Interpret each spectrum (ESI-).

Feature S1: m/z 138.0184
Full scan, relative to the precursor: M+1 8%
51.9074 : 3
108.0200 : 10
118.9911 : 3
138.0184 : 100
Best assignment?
Likely inorganic or metal-containing ion. This scan alone may not settle the call. RT 1960 s. CE 21.5.

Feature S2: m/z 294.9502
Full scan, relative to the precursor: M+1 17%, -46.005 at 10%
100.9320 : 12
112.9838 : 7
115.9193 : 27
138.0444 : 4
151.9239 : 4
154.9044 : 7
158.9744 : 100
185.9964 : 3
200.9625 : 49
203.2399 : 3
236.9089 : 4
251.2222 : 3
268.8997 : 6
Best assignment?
Likely inorganic or metal-containing ion. RT 1960 s. CE 21.5.

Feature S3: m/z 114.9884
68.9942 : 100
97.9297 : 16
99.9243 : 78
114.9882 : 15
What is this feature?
Likely inorganic or metal-containing ion. This scan alone may not settle the call. The spectrum may be mixed. RT 1960 s. CE 21.5.

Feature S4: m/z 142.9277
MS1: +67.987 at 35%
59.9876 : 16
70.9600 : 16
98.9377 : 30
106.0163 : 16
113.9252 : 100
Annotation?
Likely inorganic or metal-containing ion. RT 1960 s. CE 21.5.

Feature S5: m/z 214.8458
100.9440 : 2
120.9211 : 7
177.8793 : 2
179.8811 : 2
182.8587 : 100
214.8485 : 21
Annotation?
Likely inorganic or metal-containing ion. This scan alone may not settle the call. The spectrum may be mixed. RT 1961 s. CE 21.5.

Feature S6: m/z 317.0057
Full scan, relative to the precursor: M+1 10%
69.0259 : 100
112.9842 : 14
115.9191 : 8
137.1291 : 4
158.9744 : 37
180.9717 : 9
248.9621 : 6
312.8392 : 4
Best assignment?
Likely inorganic or metal-containing ion. RT 1962 s. CE 21.5.

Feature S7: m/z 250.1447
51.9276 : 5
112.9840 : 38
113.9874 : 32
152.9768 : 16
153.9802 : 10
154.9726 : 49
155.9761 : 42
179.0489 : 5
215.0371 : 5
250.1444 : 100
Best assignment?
Likely inorganic or metal-containing ion. The spectrum may be mixed. RT 1962 s. CE 21.5.

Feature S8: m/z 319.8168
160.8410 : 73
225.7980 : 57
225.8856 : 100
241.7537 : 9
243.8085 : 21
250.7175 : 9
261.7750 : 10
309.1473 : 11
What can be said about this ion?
Likely inorganic or metal-containing ion. RT 1962 s. CE 21.5.

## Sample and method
Sample origin: Solanum lycopersicum
Acquired on: Thermo Q Exactive Plus Orbitrap
Sample metadata: strain: Moneymaker; method: C30 reversed phase, negative mode; treatment: hypoxia (48 h waterlogging); material: roots; extract: isopropanol/chloroform/methanol lipid extraction; chromatography: Reversed phase; Thermo Accucore C30 (150 x 2.1mm,2.6um)
Title: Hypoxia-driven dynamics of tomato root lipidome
